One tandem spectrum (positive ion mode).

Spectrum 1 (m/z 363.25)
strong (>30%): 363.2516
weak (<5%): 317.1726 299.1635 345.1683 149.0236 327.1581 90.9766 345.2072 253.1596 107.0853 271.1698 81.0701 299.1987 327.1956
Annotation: Fragments with one fitting formula: 107.0853 C8H11+, 81.0701 C6H9+. Formula: undetermined. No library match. RT 8.3 min.

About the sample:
Source given for the study: environmental samples
Acquired on: Q Exactive
Study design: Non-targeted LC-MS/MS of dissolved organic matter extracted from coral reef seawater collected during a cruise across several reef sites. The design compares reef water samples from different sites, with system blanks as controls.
Extract: PPL solid phase extraction
Setting: coral reef
Material: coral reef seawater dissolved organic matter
Project: Coral Reef DOM - HRAMP
